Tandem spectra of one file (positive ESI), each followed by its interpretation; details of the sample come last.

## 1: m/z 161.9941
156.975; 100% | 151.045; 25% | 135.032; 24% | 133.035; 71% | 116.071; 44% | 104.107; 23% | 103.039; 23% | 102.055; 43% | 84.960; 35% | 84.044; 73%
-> Unknown. tR 0.3 min.

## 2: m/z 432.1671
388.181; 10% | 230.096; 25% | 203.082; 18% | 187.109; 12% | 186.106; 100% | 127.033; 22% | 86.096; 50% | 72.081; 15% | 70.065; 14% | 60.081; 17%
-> Low-mass fragments fit 86.096 C5H12N+, 72.081 C4H10N+, 70.065 C4H8N+, 60.081 C3H10N+. tR 0.7 min.

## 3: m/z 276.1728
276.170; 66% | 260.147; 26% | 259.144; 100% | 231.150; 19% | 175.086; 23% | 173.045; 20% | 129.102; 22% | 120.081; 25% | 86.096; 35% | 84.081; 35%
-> Tentative composition C15H22N3O2+. tR 0.8 min.
Annotated peaks: 84.081 = C5H10N+ (loss of C10H12N2O2); 86.096 = C5H12N+ (loss of C10H10N2O2); 120.081 = C8H10N+ (loss of C7H12N2O2); 129.102 = C6H13N2O+ (loss of C9H9NO); 175.086 = C10H11N2O+ (loss of C5H11NO); 231.150 = C14H19N2O+ (loss of CH3NO); 259.144 = C15H19N2O2+ (loss of NH3); 276.170 = C15H22N3O2+ (precursor)

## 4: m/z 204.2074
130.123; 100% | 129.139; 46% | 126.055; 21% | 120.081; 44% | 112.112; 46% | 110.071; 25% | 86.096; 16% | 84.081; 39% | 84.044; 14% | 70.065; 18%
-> Tentative composition C10H26N3O+. tR 1.0 min.
Annotated peaks: 70.065 = C4H8N+ (loss of C6H18N2O); 84.044 = C4H6NO+ (loss of C6H20N2); 84.081 = C5H10N+ (loss of C5H16N2O); 86.096 = C5H12N+ (loss of C5H14N2O); 112.112 = C7H14N+ (loss of C3H12N2O); 129.139 = C7H17N2+ (loss of C3H9NO); 130.123 = C7H16NO+ (loss of C3H10N2)
Possible structures for C10H25N3O [M+H]+ (probability): 0.34 4-[3-(3-aminopropylamino)propylamino]butan-1-ol, NCCCNCCCNCCCCO; 0.66 other

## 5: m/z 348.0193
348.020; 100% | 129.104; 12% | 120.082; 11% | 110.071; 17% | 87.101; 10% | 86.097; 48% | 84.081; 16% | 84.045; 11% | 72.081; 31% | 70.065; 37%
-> Tentative composition C11H11N5NaO3S2+. Another ion of the same compound would help confirm this. tR 1.6 min.

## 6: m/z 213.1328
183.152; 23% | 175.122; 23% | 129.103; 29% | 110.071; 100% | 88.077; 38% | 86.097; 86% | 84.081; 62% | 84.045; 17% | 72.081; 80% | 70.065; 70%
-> Tentative composition C9H17N4O2+. tR 1.7 min.
Annotated peaks: 70.065 = C4H8N+ (loss of C5H9N3O2); 72.081 = C4H10N+ (loss of C5H7N3O2); 84.045 = C4H6NO+ (loss of C5H11N3O); 84.081 = C5H10N+ (loss of C4H7N3O2); 86.097 = C5H12N+ (loss of C4H5N3O2); 88.077 = C4H10NO+ (loss of C5H7N3O); 110.071 = C5H8N3+ (loss of C4H9NO2); 129.103 = C6H13N2O+ (loss of C3H4N2O)

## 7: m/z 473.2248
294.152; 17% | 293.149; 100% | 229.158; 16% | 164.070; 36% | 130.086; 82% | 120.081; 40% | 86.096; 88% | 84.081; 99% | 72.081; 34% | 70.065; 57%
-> Low-mass fragments fit 130.086 C6H12NO2+, 120.081 C8H10N+, 86.096 C5H12N+, 84.081 C5H10N+, 72.081 C4H10N+, 70.065 C4H8N+. tR 2.7 min.

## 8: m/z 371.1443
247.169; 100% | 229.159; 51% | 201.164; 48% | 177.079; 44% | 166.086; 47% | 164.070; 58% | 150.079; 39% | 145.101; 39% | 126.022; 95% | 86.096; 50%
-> Low-mass fragments fit 145.101 C11H13+, 86.096 C5H12N+. tR 2.9 min.

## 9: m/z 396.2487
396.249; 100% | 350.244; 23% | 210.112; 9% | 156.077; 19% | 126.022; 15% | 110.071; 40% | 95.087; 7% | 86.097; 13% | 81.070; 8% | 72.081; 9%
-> C20H34N3O5+; most likely C20H33N3O5 as [M+H]+. No structure assigned. Likely class: Carboxylic acids and derivatives. tR 3.0 min.
Annotated peaks: 72.081 = C4H10N+; 81.070 = C6H9+; 86.097 = C5H12N+; 95.087 = C7H11+; 110.071 = C5H8N3+; 156.077 = C6H10N3O2+; 210.112 = C11H16NO3+ (loss of C9H18N2O2); 350.244 = C19H32N3O3+ (loss of CH2O2); 396.249 = C20H34N3O5+ (precursor)
Possible structures for C20H33N3O5 [M+H]+ (probability): 0.15 O=C(O)CCCCCCCCCCCCC(=O)NC(Cc1cnc[nH]1)C(=O)O (in silico); 0.03 CCCCCCCCCCOC(=O)CCC(=O)NC(Cc1cnc[nH]1)C(=O)O (in silico); 0.82 other

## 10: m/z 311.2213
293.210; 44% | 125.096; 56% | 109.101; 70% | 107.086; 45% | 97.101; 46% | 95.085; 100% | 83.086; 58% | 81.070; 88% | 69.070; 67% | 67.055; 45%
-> Tentative composition C16H32NaO4+. tR 5.3 min.
Annotated peaks: 67.055 = C5H7+; 69.070 = C5H9+; 81.070 = C6H9+; 83.086 = C6H11+; 95.085 = C7H11+; 97.101 = C7H13+; 107.086 = C8H11+; 109.101 = C8H13+; 125.096 = C8H13O+ (loss of C8H19NaO3); 293.210 = C16H30NaO3+ (loss of H2O)

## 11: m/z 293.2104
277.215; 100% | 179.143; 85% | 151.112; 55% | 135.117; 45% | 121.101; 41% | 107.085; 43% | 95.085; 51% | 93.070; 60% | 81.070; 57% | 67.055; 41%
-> The ion is C18H29O3+. A better scan would help confirm this. tR 5.3 min.
Annotated peaks: 67.055 = C5H7+; 81.070 = C6H9+; 93.070 = C7H9+; 95.085 = C7H11+ (loss of C11H18O3); 107.085 = C8H11+ (loss of C10H18O3); 121.101 = C9H13+ (loss of C9H16O3); 135.117 = C10H15+ (loss of C8H14O3); 151.112 = C10H15O+ (loss of C8H14O2); 179.143 = C12H19O+ (loss of C6H10O2)

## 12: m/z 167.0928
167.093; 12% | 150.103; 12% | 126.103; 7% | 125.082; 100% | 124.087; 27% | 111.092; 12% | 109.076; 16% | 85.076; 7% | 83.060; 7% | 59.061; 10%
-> C7H11N4O+; most likely C7H10N4O as [M+H]+. No structure assigned. tR 5.7 min.
Annotated peaks: 59.061 = C2H7N2+ (loss of C5H4N2O); 83.060 = C4H7N2+ (loss of C3H4N2O); 85.076 = C4H9N2+ (loss of C3H2N2O); 109.076 = C6H9N2+ (loss of CH2N2O); 111.092 = C6H11N2+ (loss of CN2O); 124.087 = C6H10N3+ (loss of HNCO); 125.082 = C5H9N4+ (loss of C2H2O); 167.093 = C7H11N4O+ (precursor)
Possible structures for C7H10N4O [M+H]+ (probability): 0.09 CC(=O)Nc1nc(C)nc(C)n1 (in silico); 0.05 CC(=O)Nc1nnc(C)c(C)n1 (in silico); 0.04 N-(4-amino-2-methylpyrimidin-5-yl)acetamide, CC(=O)Nc1cnc(C)nc1N; 0.82 other

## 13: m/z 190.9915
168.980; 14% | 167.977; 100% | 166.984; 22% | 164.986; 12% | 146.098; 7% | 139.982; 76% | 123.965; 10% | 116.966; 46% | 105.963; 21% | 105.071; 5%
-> Reads as inorganic or metal-containing ion. tR 8.4 min.

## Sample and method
Source: Mus musculus
Acquired on: Q-Exactive
Study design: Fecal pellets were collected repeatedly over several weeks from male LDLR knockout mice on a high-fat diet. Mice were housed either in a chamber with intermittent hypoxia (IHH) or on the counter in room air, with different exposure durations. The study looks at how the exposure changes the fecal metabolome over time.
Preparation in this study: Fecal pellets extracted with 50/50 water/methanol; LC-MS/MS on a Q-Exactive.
Extract: 50/50 water/methanol
Material: feces
Cage: 10
Medium: high-fat diet
Latitude and longitude as deposited: 32.84 N, 117.26 W
Treatment: intermittent hypoxia (IHH)
Dose: 4 weeks
Genotype: LDLR knockout
Setting: In chamber
Time: collection 4
Title: Mouse Fecal Metabolites
Tags: Mouse, Fecal, Feces
MassIVE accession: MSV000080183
